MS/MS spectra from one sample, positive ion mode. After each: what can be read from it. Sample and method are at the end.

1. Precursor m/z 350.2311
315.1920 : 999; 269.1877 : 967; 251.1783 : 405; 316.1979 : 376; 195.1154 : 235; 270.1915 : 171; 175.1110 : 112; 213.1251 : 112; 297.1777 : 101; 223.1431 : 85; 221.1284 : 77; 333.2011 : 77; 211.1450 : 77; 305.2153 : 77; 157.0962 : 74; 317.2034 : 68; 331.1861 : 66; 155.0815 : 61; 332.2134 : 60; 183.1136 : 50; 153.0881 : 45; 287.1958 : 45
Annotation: Composition C20H32NO4+; not identified further. A better scan would help confirm this. Confidence 0.96. Elutes at 302 s.
Peak formulas, by exact mass: 175.1110 C12H15O+ loss of C8H17NO3 | 251.1783 C19H23+ loss of CH9NO4 | 269.1877 C19H25O+ loss of CH7NO3 | 315.1920 C20H27O3+ loss of H2O + NH3

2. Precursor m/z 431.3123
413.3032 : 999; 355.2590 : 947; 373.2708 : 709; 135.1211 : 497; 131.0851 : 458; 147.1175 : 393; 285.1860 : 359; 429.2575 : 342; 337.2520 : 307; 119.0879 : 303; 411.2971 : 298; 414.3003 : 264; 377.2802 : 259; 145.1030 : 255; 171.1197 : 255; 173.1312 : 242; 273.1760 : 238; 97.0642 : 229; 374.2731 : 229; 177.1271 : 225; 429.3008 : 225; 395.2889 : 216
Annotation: Ion formula probably C27H43O4+. Confidence 0.82. Elutes at 305 s.
Peak formulas, by exact mass: 97.0642 C6H9O+ | 131.0851 C10H11+ | 147.1175 C11H15+ | 173.1312 C13H17+ | 177.1271 C12H17O+ | 285.1860 C19H25O2+ loss of C8H18O2 | 337.2520 C24H33O+ loss of C3H10O3 | 355.2590 C24H35O2+ loss of C3H8O2 | 373.2708 C24H37O3+ loss of C3H6O | 377.2802 C27H37O+ loss of 3 H2O | 413.3032 C27H41O3+ loss of H2O

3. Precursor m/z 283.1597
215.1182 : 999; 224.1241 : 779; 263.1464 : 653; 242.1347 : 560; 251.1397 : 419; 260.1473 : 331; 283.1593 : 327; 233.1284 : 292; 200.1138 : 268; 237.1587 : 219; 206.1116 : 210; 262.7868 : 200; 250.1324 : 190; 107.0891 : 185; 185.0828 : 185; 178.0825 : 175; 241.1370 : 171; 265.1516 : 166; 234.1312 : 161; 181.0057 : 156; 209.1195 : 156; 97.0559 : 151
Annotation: Ion formula probably C12H24N2NaO4+. A better scan would help confirm this. Some main peaks are unassigned, so the spectrum may be mixed. Elutes at 306 s.

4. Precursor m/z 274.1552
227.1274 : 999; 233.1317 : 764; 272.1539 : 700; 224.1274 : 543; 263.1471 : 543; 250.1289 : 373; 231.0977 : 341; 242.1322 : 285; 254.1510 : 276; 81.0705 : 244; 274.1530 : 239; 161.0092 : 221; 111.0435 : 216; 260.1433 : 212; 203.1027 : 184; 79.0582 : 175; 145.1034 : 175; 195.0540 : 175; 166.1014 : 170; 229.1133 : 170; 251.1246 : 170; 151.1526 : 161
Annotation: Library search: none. Formula: undetermined. Precursor loses HF to 254.1510. Low-mass fragments fit 81.0705 C6H9+. Elutes at 307 s.

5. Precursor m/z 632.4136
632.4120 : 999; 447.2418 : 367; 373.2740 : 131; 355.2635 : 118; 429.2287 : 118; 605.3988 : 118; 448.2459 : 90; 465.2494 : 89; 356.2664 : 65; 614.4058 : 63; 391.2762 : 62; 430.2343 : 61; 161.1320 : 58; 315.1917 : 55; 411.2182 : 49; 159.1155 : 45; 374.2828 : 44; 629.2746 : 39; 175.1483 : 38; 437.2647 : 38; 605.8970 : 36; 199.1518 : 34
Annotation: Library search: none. Formula: undetermined. Precursor loses H2O to 614.4058, HCN to 605.3988. Elutes at 309 s.

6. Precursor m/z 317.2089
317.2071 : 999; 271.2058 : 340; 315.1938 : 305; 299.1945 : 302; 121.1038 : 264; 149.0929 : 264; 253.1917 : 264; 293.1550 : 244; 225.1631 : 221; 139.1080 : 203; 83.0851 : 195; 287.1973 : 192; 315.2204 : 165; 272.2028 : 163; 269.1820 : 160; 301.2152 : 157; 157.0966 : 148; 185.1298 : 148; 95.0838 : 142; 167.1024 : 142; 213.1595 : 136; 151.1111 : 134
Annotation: C20H29O3+; most likely C20H28O3 as [M+H]+. No structure assigned. Elutes at 314 s.

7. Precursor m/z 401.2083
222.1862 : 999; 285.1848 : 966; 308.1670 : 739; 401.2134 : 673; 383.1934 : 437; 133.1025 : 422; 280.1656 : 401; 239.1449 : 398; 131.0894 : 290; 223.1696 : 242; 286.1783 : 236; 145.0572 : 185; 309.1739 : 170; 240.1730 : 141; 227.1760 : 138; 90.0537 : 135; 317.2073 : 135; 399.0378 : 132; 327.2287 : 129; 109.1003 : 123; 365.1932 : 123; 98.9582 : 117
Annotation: C19H33N2O5S+; most likely C19H32N2O5S as [M+H]+. No structure assigned. A better scan would help confirm this. Confidence 0.76. Elutes at 315 s.
Peak formulas, by exact mass: 90.0537 C3H8NO2+ | 109.1003 C8H13+ | 131.0894 C7H15S+ | 133.1025 C7H17S+ | 222.1862 C14H24NO+ loss of C5H9NO4S | 223.1696 C14H23O2+ loss of C5H10N2O3S | 227.1760 C12H23N2O2+ loss of C7H10O3S | 239.1449 C14H23OS+ loss of C5H10N2O4 | 240.1730 C17H22N+ loss of C2H11NO5S | 285.1848 C16H29O2S+ loss of C3H4N2O3 | 286.1783 C18H24NO2+ loss of CH9NO3S | 308.1670 C17H26NO2S+ loss of C2H7NO3 | 309.1739 C14H29O5S+ loss of C5H4N2 | 317.2073 C15H29N2O5+ loss of C4H4S | 327.2287 C17H31N2O4+ loss of C2H2OS | 401.2134 C19H33N2O5S+ (precursor)

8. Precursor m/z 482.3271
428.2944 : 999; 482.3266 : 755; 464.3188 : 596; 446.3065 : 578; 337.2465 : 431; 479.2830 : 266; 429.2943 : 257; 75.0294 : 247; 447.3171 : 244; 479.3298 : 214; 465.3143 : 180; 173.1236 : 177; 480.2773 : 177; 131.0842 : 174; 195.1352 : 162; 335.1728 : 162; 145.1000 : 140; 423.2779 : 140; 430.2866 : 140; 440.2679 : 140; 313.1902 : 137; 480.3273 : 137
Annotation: [M+H]+ of C27H47NO4S; a weak lead is CSCCNC(=O)CCC(C)C1CCC2C3C(O)CC4CC(O)CCC4(C)C3CC(O)C12C or something close to it. Likely class: Steroids and steroid derivatives. A better scan would help confirm this. Confidence 0.52. Elutes at 315 s.
Peak formulas, by exact mass: 131.0842 C10H11+ | 145.1000 C11H13+ | 428.2944 C27H42NOS+ loss of 3 H2O | 446.3065 C27H44NO2S+ loss of 2 H2O | 464.3188 C27H46NO3S+ loss of H2O | 482.3266 C27H48NO4S+ (precursor)
Structure candidates for C27H47NO4S [M+H]+, most likely first: CSCCNC(=O)CCC(C)C1CCC2C3C(O)CC4CC(O)CCC4(C)C3CC(O)C12C (37%) | CSCCNC(=O)CCC(C)C1CCC2C3C(O)C(O)C4CC(O)CCC4(C)C3CCC12C (11%) | other (52%)

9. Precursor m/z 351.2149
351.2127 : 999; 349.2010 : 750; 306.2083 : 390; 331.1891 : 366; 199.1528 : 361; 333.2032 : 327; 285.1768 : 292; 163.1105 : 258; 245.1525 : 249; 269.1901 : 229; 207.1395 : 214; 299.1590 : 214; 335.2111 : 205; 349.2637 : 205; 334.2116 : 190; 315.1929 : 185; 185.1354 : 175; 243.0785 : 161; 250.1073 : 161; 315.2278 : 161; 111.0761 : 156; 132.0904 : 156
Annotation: Composition C20H31O5+; not identified further. Elutes at 317 s.

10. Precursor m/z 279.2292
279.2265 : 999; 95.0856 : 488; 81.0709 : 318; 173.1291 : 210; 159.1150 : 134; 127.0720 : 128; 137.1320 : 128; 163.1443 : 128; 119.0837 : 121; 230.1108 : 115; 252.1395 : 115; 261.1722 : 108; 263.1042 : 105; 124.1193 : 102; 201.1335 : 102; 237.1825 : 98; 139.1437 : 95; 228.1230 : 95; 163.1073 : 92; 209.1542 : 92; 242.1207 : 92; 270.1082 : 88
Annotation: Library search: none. Formula: undetermined. Precursor loses C3H6 to 237.1825. Low-mass fragments fit 95.0856 C7H11+. Elutes at 317 s.

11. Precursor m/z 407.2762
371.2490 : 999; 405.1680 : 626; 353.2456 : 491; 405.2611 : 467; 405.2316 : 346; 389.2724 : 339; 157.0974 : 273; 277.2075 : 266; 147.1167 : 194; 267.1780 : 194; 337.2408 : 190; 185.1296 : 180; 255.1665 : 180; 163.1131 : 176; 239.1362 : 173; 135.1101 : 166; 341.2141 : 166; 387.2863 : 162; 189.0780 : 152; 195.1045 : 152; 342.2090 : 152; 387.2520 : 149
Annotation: Composition C24H39O5+; not identified further. A better scan would help confirm this. Some main peaks are unassigned, so the spectrum may be mixed. Elutes at 318 s.

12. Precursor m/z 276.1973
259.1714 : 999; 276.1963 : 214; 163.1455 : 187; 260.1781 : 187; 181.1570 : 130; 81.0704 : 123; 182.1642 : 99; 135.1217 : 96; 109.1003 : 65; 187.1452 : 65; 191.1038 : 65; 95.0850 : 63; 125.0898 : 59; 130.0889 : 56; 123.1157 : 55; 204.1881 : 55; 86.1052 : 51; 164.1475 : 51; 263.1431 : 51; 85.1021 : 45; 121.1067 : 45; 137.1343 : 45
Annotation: Ion formula probably C14H30NO2S+. A better scan would help confirm this. Confidence 0.70. Elutes at 319 s.
Peak formulas, by exact mass: 81.0704 C6H9+ loss of C8H21NO2S | 85.1021 C6H13+ loss of C8H17NO2S | 95.0850 C7H11+ loss of C7H19NO2S | 109.1003 C8H13+ loss of C6H17NO2S | 123.1157 C9H15+ loss of C5H15NO2S | 181.1570 C12H21O+ loss of C2H9NOS | 259.1714 C14H27O2S+ loss of NH3 | 276.1963 C14H30NO2S+ (precursor)

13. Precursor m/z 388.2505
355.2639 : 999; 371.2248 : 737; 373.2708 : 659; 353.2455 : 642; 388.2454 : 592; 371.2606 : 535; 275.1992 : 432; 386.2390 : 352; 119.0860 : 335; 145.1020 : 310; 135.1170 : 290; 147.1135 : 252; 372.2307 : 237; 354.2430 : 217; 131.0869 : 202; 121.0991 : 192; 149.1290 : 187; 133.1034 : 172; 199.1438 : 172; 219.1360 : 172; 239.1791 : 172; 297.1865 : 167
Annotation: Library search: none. Formula: undetermined. Precursor loses NH3 to 371.2248, C3H9NO2 to 297.1865. Low-mass fragments fit 135.1170 C10H15+, 119.0860 C9H11+. Elutes at 320 s.

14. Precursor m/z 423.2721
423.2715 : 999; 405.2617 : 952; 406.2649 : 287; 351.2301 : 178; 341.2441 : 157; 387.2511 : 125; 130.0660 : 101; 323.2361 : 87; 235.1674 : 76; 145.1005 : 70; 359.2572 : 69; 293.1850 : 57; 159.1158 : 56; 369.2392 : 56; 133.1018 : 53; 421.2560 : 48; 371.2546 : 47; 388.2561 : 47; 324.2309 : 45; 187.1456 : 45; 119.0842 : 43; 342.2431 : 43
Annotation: C24H39O6+; most likely C24H38O6 as [M+H]+. No structure assigned. Confidence 0.88. Elutes at 321 s.
Peak formulas, by exact mass: 119.0842 C9H11+ | 133.1018 C10H13+ | 145.1005 C11H13+ | 159.1158 C12H15+ | 187.1456 C14H19+ | 235.1674 C15H23O2+ loss of C9H16O4 | 323.2361 C23H31O+ loss of CH8O5 | 341.2441 C23H33O2+ loss of CH6O4 | 351.2301 C24H31O2+ loss of H8O4 | 359.2572 C23H35O3+ loss of CH2O2 + H2O | 369.2392 C24H33O3+ loss of 3 H2O | 387.2511 C24H35O4+ loss of 2 H2O | 405.2617 C24H37O5+ loss of H2O | 423.2715 C24H39O6+ (precursor)

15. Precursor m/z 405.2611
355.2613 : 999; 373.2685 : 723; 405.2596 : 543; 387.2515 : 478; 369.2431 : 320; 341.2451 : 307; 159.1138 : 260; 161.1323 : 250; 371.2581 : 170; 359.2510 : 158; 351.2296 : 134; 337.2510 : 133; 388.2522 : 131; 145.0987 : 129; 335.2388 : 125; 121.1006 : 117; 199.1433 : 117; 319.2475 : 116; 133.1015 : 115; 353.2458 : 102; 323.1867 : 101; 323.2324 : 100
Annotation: Composition C24H37O5+; not identified further. Elutes at 322 s.

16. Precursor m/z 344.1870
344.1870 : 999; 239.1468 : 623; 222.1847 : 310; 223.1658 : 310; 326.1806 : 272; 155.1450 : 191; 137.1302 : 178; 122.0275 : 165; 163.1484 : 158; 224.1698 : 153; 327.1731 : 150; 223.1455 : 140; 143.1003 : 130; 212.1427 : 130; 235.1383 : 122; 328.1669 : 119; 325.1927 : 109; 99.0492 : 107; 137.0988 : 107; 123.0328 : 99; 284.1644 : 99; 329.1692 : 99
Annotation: Ion formula probably C20H26NO4+. A better scan would help confirm this. Elutes at 323 s.

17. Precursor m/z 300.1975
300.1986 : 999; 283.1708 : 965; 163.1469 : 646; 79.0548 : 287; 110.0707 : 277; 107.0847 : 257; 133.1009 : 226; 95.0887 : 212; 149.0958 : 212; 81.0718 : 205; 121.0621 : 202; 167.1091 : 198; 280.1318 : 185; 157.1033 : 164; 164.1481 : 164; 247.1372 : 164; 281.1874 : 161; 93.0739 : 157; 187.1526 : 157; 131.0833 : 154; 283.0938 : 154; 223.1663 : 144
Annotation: Ion formula probably C16H30NO2S+. A better scan would help confirm this. Confidence 0.78. Elutes at 326 s.
Peak formulas, by exact mass: 79.0548 C6H7+ | 107.0847 C8H11+ loss of C8H19NO2S | 133.1009 C10H13+ loss of C6H17NO2S | 149.0958 C10H13O+ loss of C6H17NOS | 157.1033 C9H17S+ loss of C7H13NO2 | 163.1469 C12H19+ loss of C4H11NO2S | 187.1526 C11H23S+ loss of C5H7NO2 | 223.1663 C14H23O2+ loss of C2H7NS | 283.1708 C16H27O2S+ loss of NH3 | 300.1986 C16H30NO2S+ (precursor)

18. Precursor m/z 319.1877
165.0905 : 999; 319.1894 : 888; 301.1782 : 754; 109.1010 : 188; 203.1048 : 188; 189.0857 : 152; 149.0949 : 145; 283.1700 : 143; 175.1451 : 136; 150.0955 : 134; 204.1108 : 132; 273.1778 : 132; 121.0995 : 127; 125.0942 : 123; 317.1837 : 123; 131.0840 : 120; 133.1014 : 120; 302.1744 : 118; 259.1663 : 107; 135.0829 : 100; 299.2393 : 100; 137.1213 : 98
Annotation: C19H27O4+; most likely C19H26O4 as [M+H]+. No structure assigned. Confidence 0.72. Elutes at 327 s.
Peak formulas, by exact mass: 109.1010 C8H13+ | 121.0995 C9H13+ loss of C10H14O4 | 125.0942 C8H13O+ loss of C11H14O3 | 131.0840 C10H11+ loss of C9H16O4 | 133.1014 C10H13+ loss of C9H14O4 | 149.0949 C10H13O+ loss of C9H14O3 | 165.0905 C10H13O2+ loss of C9H14O2 | 203.1048 C13H15O2+ loss of C6H12O2 | 259.1663 C17H23O2+ loss of C2H4O2 | 283.1700 C19H23O2+ loss of 2 H2O | 301.1782 C19H25O3+ loss of H2O

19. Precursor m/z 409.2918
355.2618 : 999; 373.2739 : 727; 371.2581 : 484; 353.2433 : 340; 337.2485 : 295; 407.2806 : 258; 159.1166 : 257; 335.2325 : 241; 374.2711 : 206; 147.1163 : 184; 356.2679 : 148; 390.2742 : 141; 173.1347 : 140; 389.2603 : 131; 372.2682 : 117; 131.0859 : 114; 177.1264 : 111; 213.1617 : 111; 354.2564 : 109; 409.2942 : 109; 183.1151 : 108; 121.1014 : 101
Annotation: [M+H]+ of C24H40O5; probably Muricholic acid, CC(CCC(=O)O)C1CCC2C3C(O)C(O)C4CC(O)CCC4(C)C3CCC12C or a near isomer. Likely class: Steroids and steroid derivatives. Confidence 0.78. Elutes at 328 s.
Peak formulas, by exact mass: 121.1014 C9H13+ | 131.0859 C10H11+ | 147.1163 C11H15+ | 159.1166 C12H15+ | 177.1264 C12H17O+ | 183.1151 C14H15+ | 213.1617 C16H21+ loss of C8H20O5 | 337.2485 C24H33O+ loss of H8O4 | 355.2618 C24H35O2+ loss of 3 H2O | 373.2739 C24H37O3+ loss of 2 H2O | 409.2942 C24H41O5+ (precursor)
Structure candidates for C24H40O5 [M+H]+, most likely first: Muricholic acid, CC(CCC(=O)O)C1CCC2C3C(O)C(O)C4CC(O)CCC4(C)C3CCC12C (17%) | 3alpha,11beta,12beta-Trihydroxy-5beta-cholan-24-oic Acid, CC(CCC(=O)O)C1CCC2C3CCC4CC(O)CCC4(C)C3C(O)C(O)C12C (4%) | 3beta,5alpha,6beta-Trihydroxycholan-24-oic Acid, CC(CCC(=O)O)C1CCC2C3CC(O)C4(O)CC(O)CCC4(C)C3CCC12C (3%) | other (76%)

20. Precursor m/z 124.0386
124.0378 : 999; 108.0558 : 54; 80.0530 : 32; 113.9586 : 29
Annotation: Composition C6H6NO2+; not identified further. A better scan would help confirm this. Elutes at 328 s.

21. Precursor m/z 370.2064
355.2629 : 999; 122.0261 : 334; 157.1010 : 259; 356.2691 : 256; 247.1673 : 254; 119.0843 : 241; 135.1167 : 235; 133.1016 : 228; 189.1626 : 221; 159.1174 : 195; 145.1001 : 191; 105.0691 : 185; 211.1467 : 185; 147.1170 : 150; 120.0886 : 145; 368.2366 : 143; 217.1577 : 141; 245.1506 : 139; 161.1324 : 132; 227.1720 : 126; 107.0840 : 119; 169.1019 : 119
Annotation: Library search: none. Formula: undetermined. Low-mass fragments fit 161.1324 C12H17+, 157.1010 C12H13+, 147.1170 C11H15+, 135.1167 C10H15+. Elutes at 329 s.

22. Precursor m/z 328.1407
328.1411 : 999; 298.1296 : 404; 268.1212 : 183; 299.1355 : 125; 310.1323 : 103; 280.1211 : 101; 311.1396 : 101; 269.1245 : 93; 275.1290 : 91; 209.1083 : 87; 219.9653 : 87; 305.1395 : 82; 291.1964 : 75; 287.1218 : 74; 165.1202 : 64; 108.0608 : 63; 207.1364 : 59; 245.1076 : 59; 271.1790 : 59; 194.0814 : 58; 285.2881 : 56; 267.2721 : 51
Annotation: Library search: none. Formula: undetermined. Precursor loses H2O to 310.1323, CH2O to 298.1296, C2H4O2 to 268.1212. Elutes at 330 s.

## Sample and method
Organism: Mus musculus
Acquired on: maXis
Study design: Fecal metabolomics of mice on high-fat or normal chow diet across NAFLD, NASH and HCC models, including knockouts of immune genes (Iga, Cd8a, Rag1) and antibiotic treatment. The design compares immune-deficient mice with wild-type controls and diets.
Sample: genotype: Iga knockout; time: 5 months; extract: ethanol-water (9:1); strain: FVB; health: FVB, NASH driven HCC, no IgA; method: reverse phase C18, ESI positive, maXis Impact HD; material: feces; treatment: high-fat diet; antibiotics: none
Data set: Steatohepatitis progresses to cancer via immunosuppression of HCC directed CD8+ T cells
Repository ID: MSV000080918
